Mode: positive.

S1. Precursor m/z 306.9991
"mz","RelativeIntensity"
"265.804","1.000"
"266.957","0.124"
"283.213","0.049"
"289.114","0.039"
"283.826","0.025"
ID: Likely inorganic or metal-containing ion. Retention 18.9 min. CE 35.

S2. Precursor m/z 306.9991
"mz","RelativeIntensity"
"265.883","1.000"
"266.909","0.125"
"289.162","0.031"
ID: Likely inorganic or metal-containing ion. Retention 19.6 min. CE 35.

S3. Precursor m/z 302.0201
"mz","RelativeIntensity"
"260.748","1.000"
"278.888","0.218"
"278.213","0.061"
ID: Likely inorganic or metal-containing ion. Retention 20.2 min. CE 35.

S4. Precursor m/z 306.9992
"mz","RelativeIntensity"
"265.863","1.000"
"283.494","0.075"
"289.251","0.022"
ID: Likely inorganic or metal-containing ion. This scan alone may not settle the call. Retention 20.3 min. CE 35.

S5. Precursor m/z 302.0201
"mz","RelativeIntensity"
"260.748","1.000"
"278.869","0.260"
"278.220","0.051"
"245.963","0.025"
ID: Likely inorganic or metal-containing ion. Retention 20.8 min. CE 35.

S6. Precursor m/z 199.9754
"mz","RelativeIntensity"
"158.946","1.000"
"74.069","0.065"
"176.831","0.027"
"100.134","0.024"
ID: Likely inorganic or metal-containing ion. The spectrum may be mixed. Retention 21.3 min. CE 35.

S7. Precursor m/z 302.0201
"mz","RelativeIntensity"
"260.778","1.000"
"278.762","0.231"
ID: Likely inorganic or metal-containing ion. Retention 21.7 min. CE 35.

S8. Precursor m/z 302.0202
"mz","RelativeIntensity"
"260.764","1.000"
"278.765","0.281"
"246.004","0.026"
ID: Likely inorganic or metal-containing ion. Retention 22.1 min. CE 35.

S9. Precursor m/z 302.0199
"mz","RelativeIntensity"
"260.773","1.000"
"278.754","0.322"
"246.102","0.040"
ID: Likely inorganic or metal-containing ion. Retention 22.8 min. CE 35.

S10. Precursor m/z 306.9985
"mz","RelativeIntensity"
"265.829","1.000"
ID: Likely inorganic or metal-containing ion. Retention 23.5 min. CE 35.

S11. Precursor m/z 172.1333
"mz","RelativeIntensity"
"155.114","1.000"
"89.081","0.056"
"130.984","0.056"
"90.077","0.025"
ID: Tentative composition C9H18NO2+. This scan alone may not settle the call. Much of the strong signal is not assigned to this ion. Retention 23.7 min. CE 35.

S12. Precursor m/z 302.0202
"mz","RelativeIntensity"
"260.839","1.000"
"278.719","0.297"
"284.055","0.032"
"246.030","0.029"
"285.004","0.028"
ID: Likely inorganic or metal-containing ion. Retention 23.7 min. CE 35.

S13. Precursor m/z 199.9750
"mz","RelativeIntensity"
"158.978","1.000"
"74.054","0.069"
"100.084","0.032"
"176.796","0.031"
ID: Likely inorganic or metal-containing ion. The spectrum may be mixed. Retention 24.0 min. CE 35.

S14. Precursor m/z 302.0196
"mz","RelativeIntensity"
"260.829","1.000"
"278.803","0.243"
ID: Likely inorganic or metal-containing ion. This scan alone may not settle the call. Retention 24.3 min. CE 35.

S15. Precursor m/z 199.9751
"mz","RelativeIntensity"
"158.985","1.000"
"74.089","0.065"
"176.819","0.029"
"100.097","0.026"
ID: Likely inorganic or metal-containing ion. The spectrum may be mixed. Retention 24.4 min. CE 35.

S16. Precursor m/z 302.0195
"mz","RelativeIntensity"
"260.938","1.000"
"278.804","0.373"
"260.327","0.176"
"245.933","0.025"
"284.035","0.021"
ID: Likely inorganic or metal-containing ion. Retention 25.0 min. CE 35.

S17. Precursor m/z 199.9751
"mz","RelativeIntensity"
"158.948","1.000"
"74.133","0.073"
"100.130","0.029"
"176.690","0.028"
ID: Likely inorganic or metal-containing ion. This scan alone may not settle the call. The spectrum may be mixed. Retention 25.1 min. CE 35.

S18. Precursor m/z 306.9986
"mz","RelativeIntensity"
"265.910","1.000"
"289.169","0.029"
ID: Likely inorganic or metal-containing ion. Retention 25.5 min. CE 35.

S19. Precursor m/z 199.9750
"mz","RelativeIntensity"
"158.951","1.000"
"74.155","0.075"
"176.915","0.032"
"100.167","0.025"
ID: Likely inorganic or metal-containing ion. This scan alone may not settle the call. The spectrum may be mixed. Retention 26.8 min. CE 35.

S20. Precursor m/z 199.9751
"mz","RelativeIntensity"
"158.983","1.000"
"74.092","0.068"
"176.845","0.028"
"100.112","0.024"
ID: Likely inorganic or metal-containing ion. This scan alone may not settle the call. The spectrum may be mixed. Retention 27.3 min. CE 35.

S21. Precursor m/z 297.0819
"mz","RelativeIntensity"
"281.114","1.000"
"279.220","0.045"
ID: Likely siloxane background ion. This scan alone may not settle the call. Retention 29.9 min. CE 35.

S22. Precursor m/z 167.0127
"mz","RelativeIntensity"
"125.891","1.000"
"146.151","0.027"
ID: Likely inorganic or metal-containing ion. Retention 56.8 min. CE 35.

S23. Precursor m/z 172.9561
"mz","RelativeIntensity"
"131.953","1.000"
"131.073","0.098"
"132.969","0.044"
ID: Likely inorganic or metal-containing ion. Retention 56.9 min. CE 35.

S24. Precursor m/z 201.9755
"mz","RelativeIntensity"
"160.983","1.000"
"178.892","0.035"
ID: Likely inorganic or metal-containing ion. Retention 56.9 min. CE 35.

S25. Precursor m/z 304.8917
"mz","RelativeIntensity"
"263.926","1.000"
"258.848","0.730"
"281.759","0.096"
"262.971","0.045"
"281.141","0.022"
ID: Likely inorganic or metal-containing ion. Retention 56.9 min. CE 35.

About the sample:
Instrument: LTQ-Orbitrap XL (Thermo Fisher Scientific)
Run details: blank injection
Title: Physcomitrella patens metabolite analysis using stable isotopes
